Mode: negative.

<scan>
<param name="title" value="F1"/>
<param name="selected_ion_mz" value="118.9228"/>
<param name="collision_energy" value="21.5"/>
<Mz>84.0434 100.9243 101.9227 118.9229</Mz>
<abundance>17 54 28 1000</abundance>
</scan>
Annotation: Likely inorganic or metal-containing ion. A better scan would help confirm this. The spectrum may be mixed. Elutes at 2200 s.

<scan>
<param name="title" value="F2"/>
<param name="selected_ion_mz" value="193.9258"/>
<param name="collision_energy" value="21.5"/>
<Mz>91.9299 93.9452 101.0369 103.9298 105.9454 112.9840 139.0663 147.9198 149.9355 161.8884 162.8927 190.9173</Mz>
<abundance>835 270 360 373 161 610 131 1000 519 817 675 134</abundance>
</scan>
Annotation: Likely inorganic or metal-containing ion. The spectrum may be mixed. Elutes at 2195 s.

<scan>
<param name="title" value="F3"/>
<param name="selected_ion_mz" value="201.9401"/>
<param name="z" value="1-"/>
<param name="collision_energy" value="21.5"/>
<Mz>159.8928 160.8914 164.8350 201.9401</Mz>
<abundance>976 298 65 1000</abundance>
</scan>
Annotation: Likely inorganic or metal-containing ion. Elutes at 2196 s.

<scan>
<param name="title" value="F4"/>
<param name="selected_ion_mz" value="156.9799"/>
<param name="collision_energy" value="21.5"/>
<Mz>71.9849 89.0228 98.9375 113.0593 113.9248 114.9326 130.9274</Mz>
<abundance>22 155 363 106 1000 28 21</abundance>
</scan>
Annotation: Likely inorganic or metal-containing ion. Elutes at 2198 s.

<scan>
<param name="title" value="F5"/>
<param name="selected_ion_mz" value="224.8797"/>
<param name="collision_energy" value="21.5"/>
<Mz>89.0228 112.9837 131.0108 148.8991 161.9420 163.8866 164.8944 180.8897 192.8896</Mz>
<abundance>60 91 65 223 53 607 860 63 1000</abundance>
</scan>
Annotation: Likely inorganic or metal-containing ion. Elutes at 2201 s.

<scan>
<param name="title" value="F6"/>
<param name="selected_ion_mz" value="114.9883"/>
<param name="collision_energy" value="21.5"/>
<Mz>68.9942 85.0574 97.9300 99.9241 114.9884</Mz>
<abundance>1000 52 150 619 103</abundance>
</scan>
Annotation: Likely inorganic or metal-containing ion. A better scan would help confirm this. The spectrum may be mixed. Elutes at 2202 s.

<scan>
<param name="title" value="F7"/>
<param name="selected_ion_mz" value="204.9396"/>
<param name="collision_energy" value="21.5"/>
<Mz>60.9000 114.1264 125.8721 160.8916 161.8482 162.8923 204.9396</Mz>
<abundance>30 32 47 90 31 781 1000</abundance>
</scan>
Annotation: Likely inorganic or metal-containing ion. Elutes at 2195 s.

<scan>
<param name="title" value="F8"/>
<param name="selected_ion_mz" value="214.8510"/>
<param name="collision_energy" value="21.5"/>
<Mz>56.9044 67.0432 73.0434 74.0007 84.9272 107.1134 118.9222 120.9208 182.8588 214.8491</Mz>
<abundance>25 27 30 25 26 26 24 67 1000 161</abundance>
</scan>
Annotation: Likely inorganic or metal-containing ion. A better scan would help confirm this. The spectrum may be mixed. Elutes at 2199 s.

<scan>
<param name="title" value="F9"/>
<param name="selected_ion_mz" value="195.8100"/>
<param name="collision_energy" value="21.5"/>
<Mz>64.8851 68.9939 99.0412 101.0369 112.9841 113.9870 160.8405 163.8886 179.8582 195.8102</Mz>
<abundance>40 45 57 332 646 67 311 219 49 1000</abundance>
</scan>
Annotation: Likely inorganic or metal-containing ion. Elutes at 2203 s.

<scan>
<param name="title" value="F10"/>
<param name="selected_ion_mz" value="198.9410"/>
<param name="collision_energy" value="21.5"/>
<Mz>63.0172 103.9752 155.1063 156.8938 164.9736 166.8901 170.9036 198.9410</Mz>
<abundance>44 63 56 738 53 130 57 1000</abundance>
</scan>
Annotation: Likely inorganic or metal-containing ion. Elutes at 2195 s.

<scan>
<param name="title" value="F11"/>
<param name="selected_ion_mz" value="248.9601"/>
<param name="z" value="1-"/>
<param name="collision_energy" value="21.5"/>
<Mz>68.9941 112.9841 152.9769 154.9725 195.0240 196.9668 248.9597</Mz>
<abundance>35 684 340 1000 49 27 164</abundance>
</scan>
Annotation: Likely inorganic or metal-containing ion. Elutes at 2200 s.

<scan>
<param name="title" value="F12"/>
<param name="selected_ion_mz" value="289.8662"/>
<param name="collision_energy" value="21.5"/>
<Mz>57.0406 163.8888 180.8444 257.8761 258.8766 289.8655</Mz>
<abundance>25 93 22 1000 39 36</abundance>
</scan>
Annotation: Likely inorganic or metal-containing ion. A better scan would help confirm this. Elutes at 2196 s.

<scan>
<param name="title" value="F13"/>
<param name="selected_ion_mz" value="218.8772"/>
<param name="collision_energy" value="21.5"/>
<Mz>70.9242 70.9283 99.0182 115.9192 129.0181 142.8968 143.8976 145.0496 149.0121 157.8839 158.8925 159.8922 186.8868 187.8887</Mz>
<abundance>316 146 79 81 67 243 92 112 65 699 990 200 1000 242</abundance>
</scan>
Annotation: Likely inorganic or metal-containing ion. Elutes at 2202 s.

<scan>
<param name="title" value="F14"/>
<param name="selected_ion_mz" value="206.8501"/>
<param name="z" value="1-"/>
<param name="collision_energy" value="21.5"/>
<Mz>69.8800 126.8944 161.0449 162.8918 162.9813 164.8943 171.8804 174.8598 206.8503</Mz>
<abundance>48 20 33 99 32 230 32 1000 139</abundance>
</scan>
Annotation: Likely inorganic or metal-containing ion. Elutes at 2197 s.

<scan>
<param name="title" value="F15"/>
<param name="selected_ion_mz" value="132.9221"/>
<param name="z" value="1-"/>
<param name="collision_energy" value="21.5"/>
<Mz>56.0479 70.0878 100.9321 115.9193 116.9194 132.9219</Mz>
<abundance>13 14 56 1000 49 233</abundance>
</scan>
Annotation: Likely inorganic or metal-containing ion. A better scan would help confirm this. Elutes at 2196 s.

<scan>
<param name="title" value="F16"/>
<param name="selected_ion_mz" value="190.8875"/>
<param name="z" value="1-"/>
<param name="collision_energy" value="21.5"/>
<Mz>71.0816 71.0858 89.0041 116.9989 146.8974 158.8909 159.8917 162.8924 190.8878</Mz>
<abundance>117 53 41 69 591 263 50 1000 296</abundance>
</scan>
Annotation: Likely inorganic or metal-containing ion. Elutes at 2198 s.

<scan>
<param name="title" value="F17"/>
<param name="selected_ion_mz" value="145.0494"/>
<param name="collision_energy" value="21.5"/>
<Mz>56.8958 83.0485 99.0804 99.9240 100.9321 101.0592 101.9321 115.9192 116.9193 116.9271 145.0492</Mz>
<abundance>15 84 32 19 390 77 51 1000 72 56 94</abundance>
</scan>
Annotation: Likely inorganic or metal-containing ion. The spectrum may be mixed. Elutes at 2197 s.

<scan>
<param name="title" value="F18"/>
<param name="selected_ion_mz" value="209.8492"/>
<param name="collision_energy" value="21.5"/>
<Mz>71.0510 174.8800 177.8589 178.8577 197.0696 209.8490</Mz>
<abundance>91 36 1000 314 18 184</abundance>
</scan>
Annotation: Likely inorganic or metal-containing ion. Elutes at 2197 s.

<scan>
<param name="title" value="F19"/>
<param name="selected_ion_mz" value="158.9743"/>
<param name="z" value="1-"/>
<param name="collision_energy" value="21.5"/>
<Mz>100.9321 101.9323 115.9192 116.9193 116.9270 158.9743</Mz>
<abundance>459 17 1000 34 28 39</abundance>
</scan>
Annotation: Likely inorganic or metal-containing ion. Elutes at 2201 s.

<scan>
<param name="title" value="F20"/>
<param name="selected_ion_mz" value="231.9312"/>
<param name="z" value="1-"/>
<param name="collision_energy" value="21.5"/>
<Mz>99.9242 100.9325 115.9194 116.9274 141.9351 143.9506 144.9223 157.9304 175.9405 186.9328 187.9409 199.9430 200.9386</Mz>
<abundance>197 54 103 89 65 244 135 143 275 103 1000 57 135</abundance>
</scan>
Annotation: Likely inorganic or metal-containing ion. Elutes at 2195 s.

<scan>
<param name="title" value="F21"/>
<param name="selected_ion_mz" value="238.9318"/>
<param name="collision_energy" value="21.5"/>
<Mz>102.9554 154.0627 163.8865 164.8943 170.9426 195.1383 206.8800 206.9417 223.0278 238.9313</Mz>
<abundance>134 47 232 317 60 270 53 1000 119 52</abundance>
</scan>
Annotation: Likely inorganic or metal-containing ion. Elutes at 2198 s.

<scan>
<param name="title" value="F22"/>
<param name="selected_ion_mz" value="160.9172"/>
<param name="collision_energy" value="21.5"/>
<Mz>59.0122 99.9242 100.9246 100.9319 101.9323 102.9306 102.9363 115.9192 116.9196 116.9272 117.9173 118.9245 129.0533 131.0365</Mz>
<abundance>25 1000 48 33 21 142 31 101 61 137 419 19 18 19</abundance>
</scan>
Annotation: Likely inorganic or metal-containing ion. The spectrum may be mixed. Elutes at 2197 s.

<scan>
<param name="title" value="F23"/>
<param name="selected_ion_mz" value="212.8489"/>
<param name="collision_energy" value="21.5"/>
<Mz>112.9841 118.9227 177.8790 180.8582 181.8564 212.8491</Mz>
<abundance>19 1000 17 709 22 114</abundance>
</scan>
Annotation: Likely inorganic or metal-containing ion. The spectrum may be mixed. Elutes at 2201 s.

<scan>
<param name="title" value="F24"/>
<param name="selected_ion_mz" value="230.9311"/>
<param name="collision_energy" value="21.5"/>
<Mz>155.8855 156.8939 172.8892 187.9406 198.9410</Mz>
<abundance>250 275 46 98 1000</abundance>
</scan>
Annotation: Likely inorganic or metal-containing ion. Elutes at 2202 s.

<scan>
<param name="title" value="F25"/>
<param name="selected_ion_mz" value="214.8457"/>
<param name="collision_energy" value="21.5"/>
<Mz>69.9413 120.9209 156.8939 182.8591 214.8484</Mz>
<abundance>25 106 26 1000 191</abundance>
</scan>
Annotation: Likely inorganic or metal-containing ion. A better scan would help confirm this. The spectrum may be mixed. Elutes at 2202 s.

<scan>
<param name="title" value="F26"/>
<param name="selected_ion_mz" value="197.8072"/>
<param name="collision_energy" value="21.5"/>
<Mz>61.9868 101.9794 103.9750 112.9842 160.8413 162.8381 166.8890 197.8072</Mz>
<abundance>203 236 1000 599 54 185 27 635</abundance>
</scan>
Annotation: Likely inorganic or metal-containing ion. The spectrum may be mixed. Elutes at 2203 s.

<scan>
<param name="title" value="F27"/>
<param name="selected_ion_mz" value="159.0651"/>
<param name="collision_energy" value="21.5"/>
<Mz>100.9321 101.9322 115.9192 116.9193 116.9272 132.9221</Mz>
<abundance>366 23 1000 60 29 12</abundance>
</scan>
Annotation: Likely inorganic or metal-containing ion. The spectrum may be mixed. Elutes at 2198 s.

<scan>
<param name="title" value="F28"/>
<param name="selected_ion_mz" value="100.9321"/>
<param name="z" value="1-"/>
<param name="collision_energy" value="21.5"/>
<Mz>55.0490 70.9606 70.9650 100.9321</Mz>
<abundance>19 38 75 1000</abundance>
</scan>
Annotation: Likely inorganic or metal-containing ion. A better scan would help confirm this. Elutes at 2202 s.

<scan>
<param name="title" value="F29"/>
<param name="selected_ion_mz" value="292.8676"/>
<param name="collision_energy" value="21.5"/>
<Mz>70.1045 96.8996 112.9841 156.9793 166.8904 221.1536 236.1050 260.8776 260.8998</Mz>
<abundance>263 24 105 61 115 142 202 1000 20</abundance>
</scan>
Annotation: Likely inorganic or metal-containing ion. Elutes at 2200 s.

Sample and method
Organism: Solanum lycopersicum
Mass spectrometer: Thermo Q Exactive Plus Orbitrap
Run details: treatment: hypoxia (48 h waterlogging); extract: isopropanol/chloroform/methanol lipid extraction; strain: Moneymaker; material: roots; method: C30 reversed phase, negative mode; chromatography: Reversed phase; Thermo Accucore C30 (150 x 2.1mm,2.6um)
Project: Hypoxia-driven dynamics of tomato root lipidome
